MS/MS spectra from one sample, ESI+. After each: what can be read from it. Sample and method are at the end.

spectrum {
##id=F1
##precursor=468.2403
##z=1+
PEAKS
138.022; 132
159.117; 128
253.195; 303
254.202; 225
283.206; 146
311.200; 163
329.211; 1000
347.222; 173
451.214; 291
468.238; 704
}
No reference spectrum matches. Ranked ion formulas (unconfirmed): C24H38NO6S+, score 0.86. Assuming C24H38NO6S+: assigned ions: 451.214 C24H35O6S+, 347.222 C21H31O4+, 329.211 C21H29O3+, 311.200 C21H27O2+, 283.206 C20H27O+, 253.195 C19H25+, 159.117 C12H15+. Losses from the precursor: NH3 to 451.214. Retention time: 640 s.

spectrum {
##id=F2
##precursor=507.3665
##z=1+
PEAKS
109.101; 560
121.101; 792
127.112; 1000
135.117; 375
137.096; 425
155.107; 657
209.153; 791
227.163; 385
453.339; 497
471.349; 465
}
Likely formula C30H50O6 ([M+H]+, ion C30H51O6+). Retention time: 639 s.
Peak formulas, by exact mass: m/z 109.101 C8H13+; m/z 121.101 C9H13+; m/z 127.112 C8H15O+; m/z 135.117 C10H15+; m/z 137.096 C9H13O+; m/z 155.107 C9H15O2+; m/z 209.153 C13H21O2+

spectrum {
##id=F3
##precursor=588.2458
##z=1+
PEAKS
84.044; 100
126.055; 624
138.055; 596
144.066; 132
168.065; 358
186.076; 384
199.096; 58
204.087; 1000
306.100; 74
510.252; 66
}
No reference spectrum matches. Ranked ion formulas (unconfirmed): C27H42NO11S+, score 0.52. Assuming C27H42NO11S+: assigned ions: 510.252 C26H40NO7S+, 306.100 C12H20NO6S+, 204.087 C8H14NO5+, 199.096 C10H15O4+, 186.076 C8H12NO4+, 168.065 C8H10NO3+, 144.066 C6H10NO3+, 138.055 C7H8NO2+, 126.055 C6H8NO2+, 84.044 C4H6NO+. Retention time: 638 s.

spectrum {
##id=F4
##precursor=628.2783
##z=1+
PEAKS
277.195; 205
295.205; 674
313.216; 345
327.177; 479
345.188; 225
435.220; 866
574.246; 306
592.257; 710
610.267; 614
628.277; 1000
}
Ion formula probably C30H46NO11S+. Retention time: 642 s.
Peak formulas, by exact mass: m/z 277.195 C21H25+; m/z 295.205 C21H27O+; m/z 313.216 C21H29O2+; m/z 327.177 C21H27OS+; m/z 345.188 C21H29O2S+; m/z 435.220 C24H35O5S+; m/z 574.246 C30H40NO8S+; m/z 592.257 C30H42NO9S+; m/z 610.267 C30H44NO10S+; m/z 628.277 C30H46NO11S+ (precursor)

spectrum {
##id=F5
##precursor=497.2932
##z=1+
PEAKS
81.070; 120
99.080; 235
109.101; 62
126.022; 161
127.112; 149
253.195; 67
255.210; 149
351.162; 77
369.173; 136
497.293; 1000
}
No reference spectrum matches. No formula scored well. Fragments with one fitting formula: 127.112 C8H15O+, 109.101 C8H13+, 99.080 C6H11O+, 81.070 C6H9+. Retention time: 636 s.

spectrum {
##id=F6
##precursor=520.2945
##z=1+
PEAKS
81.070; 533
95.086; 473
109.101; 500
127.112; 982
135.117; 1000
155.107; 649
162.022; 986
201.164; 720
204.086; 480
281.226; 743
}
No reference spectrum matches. No formula scored well. Fragments with one fitting formula: 155.107 C9H15O2+, 135.117 C10H15+, 127.112 C8H15O+, 109.101 C8H13+, 95.086 C7H11+, 81.070 C6H9+. Retention time: 643 s.

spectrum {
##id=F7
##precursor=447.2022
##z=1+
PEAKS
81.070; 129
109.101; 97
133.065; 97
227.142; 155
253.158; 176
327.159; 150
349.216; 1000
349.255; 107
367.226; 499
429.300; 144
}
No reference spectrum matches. No formula scored well. Fragments with one fitting formula: 109.101 C8H13+, 81.070 C6H9+. Retention time: 639 s.

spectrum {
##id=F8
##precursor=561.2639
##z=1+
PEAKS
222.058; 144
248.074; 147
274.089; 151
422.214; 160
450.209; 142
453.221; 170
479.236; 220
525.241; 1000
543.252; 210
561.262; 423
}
Ion formula probably C29H41N2O7S+. Retention time: 644 s.
Peak formulas, by exact mass: m/z 222.058 C11H12NO2S+; m/z 248.074 C13H14NO2S+; m/z 274.089 C15H16NO2S+; m/z 422.214 C26H32NO2S+; m/z 450.209 C27H32NO3S+; m/z 453.221 C26H33N2O3S+; m/z 479.236 C28H35N2O3S+; m/z 525.241 C29H37N2O5S+; m/z 543.252 C29H39N2O6S+; m/z 561.262 C29H41N2O7S+ (precursor)

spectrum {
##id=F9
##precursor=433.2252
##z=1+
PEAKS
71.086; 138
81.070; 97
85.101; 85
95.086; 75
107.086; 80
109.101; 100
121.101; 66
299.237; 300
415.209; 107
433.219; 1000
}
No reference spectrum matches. No formula scored well. Fragments with one fitting formula: 121.101 C9H13+, 109.101 C8H13+, 107.086 C8H11+, 95.086 C7H11+, 85.101 C6H13+, 81.070 C6H9+, 71.086 C5H11+. Retention time: 636 s.

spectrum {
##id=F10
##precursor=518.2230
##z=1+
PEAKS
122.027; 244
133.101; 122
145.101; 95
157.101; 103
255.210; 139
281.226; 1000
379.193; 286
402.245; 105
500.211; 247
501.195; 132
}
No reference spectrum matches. Ranked ion formulas (unconfirmed): C26H37N3O4PS+, score 0.10. Fragments with one fitting formula: 157.101 C12H13+, 145.101 C11H13+, 133.101 C10H13+. Retention time: 640 s.

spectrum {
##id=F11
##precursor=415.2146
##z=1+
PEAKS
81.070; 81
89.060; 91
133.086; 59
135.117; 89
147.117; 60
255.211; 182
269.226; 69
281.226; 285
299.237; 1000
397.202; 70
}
Ion formula probably C21H35O6S+. This ion alone may not settle the call. Much of the strong signal is not assigned to this ion. Retention time: 639 s.

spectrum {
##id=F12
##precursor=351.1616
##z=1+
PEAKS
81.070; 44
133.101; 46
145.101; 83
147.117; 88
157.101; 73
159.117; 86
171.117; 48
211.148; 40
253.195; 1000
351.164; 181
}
Ion formula probably C19H27O4S+. Retention time: 644 s.
Peak formulas, by exact mass: m/z 81.070 C6H9+; m/z 133.101 C10H13+; m/z 145.101 C11H13+; m/z 147.117 C11H15+; m/z 157.101 C12H13+; m/z 159.117 C12H15+; m/z 171.117 C13H15+; m/z 211.148 C16H19+; m/z 253.195 C19H25+; m/z 351.164 C19H27O4S+ (precursor)

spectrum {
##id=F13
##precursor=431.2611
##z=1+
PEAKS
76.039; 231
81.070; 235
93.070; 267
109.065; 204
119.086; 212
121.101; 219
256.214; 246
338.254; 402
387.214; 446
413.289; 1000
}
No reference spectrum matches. No formula scored well. Fragments with one fitting formula: 121.101 C9H13+, 119.086 C9H11+, 109.065 C7H9O+, 93.070 C7H9+, 81.070 C6H9+, 76.039 C2H6NO2+. Retention time: 644 s.

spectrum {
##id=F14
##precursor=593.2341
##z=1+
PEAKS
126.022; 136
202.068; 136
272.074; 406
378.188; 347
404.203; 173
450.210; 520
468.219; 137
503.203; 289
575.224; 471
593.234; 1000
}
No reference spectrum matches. Ranked ion formulas (unconfirmed): C31H38N4O4PS+, score 0.18. Losses from the precursor: H2O to 575.224. Retention time: 637 s.

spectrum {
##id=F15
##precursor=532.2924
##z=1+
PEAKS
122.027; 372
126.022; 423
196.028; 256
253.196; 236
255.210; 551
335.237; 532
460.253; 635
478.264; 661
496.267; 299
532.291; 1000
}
Likely formula C26H45NO8S ([M+H]+, ion C26H46NO8S+). A better scan would help confirm this. Retention time: 642 s.
Peak formulas, by exact mass: m/z 122.027 C3H8NO2S+; m/z 126.022 C2H8NO3S+; m/z 196.028 C5H10NO5S+; m/z 255.210 C19H27+; m/z 335.237 C24H31O+; m/z 460.253 C26H38NO4S+; m/z 478.264 C26H40NO5S+; m/z 532.291 C26H46NO8S+ (precursor)
Structure candidates for C26H45NO8S [M+H]+, most likely first: CC(CCC(=O)NCCS(=O)(=O)O)C1CCC2C3C(O)CC4C(O)C(O)CCC4(C)C3CC(O)C12C (0.07); CC(CCC(=O)NCCS(=O)(=O)O)C1CCC2(O)C3C(O)CC4CC(O)CC(O)C4(C)C3CCC12C (0.04); CC(CC(O)C(=O)NCCS(=O)(=O)O)C1CC(O)C2C3C(O)CC4CC(O)CCC4(C)C3CCC12C (0.04); other (0.85)

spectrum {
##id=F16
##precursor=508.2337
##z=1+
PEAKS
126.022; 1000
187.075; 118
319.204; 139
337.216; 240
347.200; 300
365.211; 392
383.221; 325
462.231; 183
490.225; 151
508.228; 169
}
Ion formula probably C26H38NO7S+. This ion alone may not settle the call. Retention time: 644 s.
Peak formulas, by exact mass: m/z 126.022 C2H8NO3S+; m/z 187.075 C12H11O2+; m/z 319.204 C23H27O+; m/z 337.216 C23H29O2+; m/z 347.200 C24H27O2+; m/z 365.211 C24H29O3+; m/z 383.221 C24H31O4+; m/z 462.231 C25H36NO5S+; m/z 490.225 C26H36NO6S+

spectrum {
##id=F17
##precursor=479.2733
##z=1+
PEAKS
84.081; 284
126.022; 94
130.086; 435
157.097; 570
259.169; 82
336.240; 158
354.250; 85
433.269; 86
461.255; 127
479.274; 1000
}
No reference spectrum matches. Ranked ion formulas (unconfirmed): C25H39N2O7+, score 0.26. Losses from the precursor: CH2O2 to 433.269. Fragments with one fitting formula: 157.097 C7H13N2O2+, 130.086 C6H12NO2+, 84.081 C5H10N+. Retention time: 640 s.

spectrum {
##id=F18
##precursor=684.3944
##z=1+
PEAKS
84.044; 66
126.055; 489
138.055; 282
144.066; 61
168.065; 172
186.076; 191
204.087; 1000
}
Ion formula probably C35H58NO12+. Retention time: 643 s.
Peak formulas, by exact mass: m/z 84.044 C4H6NO+; m/z 126.055 C6H8NO2+; m/z 138.055 C7H8NO2+; m/z 144.066 C6H10NO3+; m/z 168.065 C8H10NO3+; m/z 186.076 C8H12NO4+; m/z 204.087 C8H14NO5+

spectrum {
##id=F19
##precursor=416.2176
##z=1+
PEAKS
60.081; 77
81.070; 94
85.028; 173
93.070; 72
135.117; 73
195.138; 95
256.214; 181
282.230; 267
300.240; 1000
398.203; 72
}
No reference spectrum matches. No formula scored well. Fragments with one fitting formula: 135.117 C10H15+, 93.070 C7H9+, 85.028 C4H5O2+, 81.070 C6H9+, 60.081 C3H10N+. Retention time: 636 s.

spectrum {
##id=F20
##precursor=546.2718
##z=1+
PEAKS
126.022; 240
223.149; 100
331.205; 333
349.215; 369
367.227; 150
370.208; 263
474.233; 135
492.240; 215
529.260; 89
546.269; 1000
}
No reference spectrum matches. No formula scored well. Losses from the precursor: 3 H2O to 492.240. Retention time: 643 s.

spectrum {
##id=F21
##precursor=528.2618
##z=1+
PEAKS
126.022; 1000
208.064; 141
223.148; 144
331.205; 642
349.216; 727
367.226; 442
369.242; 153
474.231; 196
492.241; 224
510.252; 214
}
Ion formula probably C26H42NO8S+. Retention time: 644 s.
Peak formulas, by exact mass: m/z 126.022 C2H8NO3S+; m/z 208.064 C7H14NO4S+; m/z 223.148 C17H19+; m/z 331.205 C24H27O+; m/z 349.216 C24H29O2+; m/z 367.226 C24H31O3+; m/z 369.242 C24H33O3+; m/z 474.231 C26H36NO5S+; m/z 492.241 C26H38NO6S+; m/z 510.252 C26H40NO7S+

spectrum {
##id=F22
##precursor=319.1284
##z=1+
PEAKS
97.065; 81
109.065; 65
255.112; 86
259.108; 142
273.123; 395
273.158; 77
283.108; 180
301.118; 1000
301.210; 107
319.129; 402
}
The ion is C16H19N2O5+. A better scan would help confirm this. Retention time: 635 s.
Peak formulas, by exact mass: m/z 97.065 C6H9O+; m/z 109.065 C7H9O+; m/z 255.112 C15H15N2O2+; m/z 259.108 C14H15N2O3+; m/z 273.123 C15H17N2O3+; m/z 283.108 C16H15N2O3+; m/z 301.118 C16H17N2O4+; m/z 319.129 C16H19N2O5+ (precursor)

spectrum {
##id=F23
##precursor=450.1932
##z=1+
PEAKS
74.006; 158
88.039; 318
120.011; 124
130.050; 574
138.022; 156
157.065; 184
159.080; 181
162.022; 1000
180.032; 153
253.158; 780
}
Likely formula C23H31NO6S ([M+H]+, ion C23H32NO6S+). Class: Steroids and steroid derivatives. Retention time: 637 s.
Peak formulas, by exact mass: m/z 74.006 C2H4NS+; m/z 88.039 C3H6NO2+; m/z 120.011 C3H6NO2S+; m/z 130.050 C5H8NO3+; m/z 138.022 C3H8NO3S+; m/z 157.065 C11H9O+; m/z 159.080 C11H11O+; m/z 162.022 C5H8NO3S+; m/z 180.032 C5H10NO4S+; m/z 253.158 C18H21O+

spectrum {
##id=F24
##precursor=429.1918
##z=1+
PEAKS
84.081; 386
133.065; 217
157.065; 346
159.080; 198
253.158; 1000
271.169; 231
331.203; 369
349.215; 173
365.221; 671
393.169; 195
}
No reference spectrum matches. No formula scored well. Fragments with one fitting formula: 84.081 C5H10N+. Retention time: 640 s.

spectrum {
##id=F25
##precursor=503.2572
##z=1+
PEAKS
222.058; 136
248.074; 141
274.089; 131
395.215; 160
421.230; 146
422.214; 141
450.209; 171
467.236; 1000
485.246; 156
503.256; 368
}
Likely formula C27H38N2O5S ([M+H]+, ion C27H39N2O5S+). Retention time: 643 s.
Peak formulas, by exact mass: m/z 222.058 C11H12NO2S+; m/z 248.074 C13H14NO2S+; m/z 274.089 C15H16NO2S+; m/z 395.215 C24H31N2OS+; m/z 421.230 C26H33N2OS+; m/z 422.214 C26H32NO2S+; m/z 450.209 C27H32NO3S+; m/z 467.236 C27H35N2O3S+; m/z 485.246 C27H37N2O4S+; m/z 503.256 C27H39N2O5S+ (precursor)

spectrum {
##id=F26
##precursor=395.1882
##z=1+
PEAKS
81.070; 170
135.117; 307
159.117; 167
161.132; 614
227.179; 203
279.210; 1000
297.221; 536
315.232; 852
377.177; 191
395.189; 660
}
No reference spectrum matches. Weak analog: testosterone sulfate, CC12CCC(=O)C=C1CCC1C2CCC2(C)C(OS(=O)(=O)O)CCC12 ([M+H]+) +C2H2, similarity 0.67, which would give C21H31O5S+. Ranked ion formulas (unconfirmed): C21H31O5S+, score 0.60. Assuming C21H31O5S+: fragment formulas: 377.177 C21H29O4S+, 315.232 C21H31O2+, 297.221 C21H29O+, 227.179 C17H23+, 161.132 C12H17+, 159.117 C12H15+, 135.117 C10H15+, 81.070 C6H9+. Losses from the precursor: H2O to 377.177, SO3 to 315.232. Retention time: 639 s.

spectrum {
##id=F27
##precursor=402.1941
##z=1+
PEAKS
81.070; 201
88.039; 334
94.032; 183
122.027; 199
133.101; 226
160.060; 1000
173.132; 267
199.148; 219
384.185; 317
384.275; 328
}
Likely formula C19H31NO6S ([M+H]+, ion C19H32NO6S+). Retention time: 642 s.
Peak formulas, by exact mass: m/z 81.070 C6H9+; m/z 88.039 C3H6NO2+; m/z 94.032 C2H8NOS+; m/z 122.027 C3H8NO2S+; m/z 133.101 C10H13+; m/z 160.060 C6H10NO4+; m/z 173.132 C13H17+; m/z 199.148 C15H19+; m/z 384.185 C19H30NO5S+

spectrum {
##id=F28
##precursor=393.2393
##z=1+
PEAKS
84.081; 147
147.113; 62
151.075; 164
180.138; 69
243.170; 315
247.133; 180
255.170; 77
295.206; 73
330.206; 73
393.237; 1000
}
Likely formula C21H32N2O5 ([M+H]+, ion C21H33N2O5+). Retention time: 637 s.
Peak formulas, by exact mass: m/z 84.081 C5H10N+; m/z 147.113 C6H15N2O2+; m/z 151.075 C9H11O2+; m/z 180.138 C11H18NO+; m/z 243.170 C12H23N2O3+; m/z 247.133 C15H19O3+; m/z 255.170 C13H23N2O3+; m/z 330.206 C20H28NO3+; m/z 393.237 C21H33N2O5+ (precursor)

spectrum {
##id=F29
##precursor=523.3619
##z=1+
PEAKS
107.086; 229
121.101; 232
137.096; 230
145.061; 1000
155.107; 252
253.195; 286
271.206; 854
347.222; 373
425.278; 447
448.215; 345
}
Ion formula probably C30H51O7+. Retention time: 641 s.
Peak formulas, by exact mass: m/z 107.086 C8H11+; m/z 121.101 C9H13+; m/z 137.096 C9H13O+; m/z 155.107 C9H15O2+; m/z 253.195 C19H25+; m/z 271.206 C19H27O+; m/z 347.222 C21H31O4+

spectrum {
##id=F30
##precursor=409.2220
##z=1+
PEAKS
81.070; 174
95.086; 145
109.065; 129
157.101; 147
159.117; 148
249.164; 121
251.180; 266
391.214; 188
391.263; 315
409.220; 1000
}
Likely formula C22H32O7 ([M+H]+, ion C22H33O7+). Retention time: 636 s.
Peak formulas, by exact mass: m/z 81.070 C6H9+; m/z 95.086 C7H11+; m/z 109.065 C7H9O+; m/z 157.101 C12H13+; m/z 159.117 C12H15+; m/z 249.164 C19H21+; m/z 251.180 C19H23+; m/z 409.220 C22H33O7+ (precursor)

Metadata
Organism or sample type: Homo sapiens
Sample: method: LC-MS/MS positive, data-dependent MS2 setting IE0; material: meconium
Study: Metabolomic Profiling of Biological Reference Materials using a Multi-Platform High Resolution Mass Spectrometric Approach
Keywords: Metabolomics, Biofluid
MassIVE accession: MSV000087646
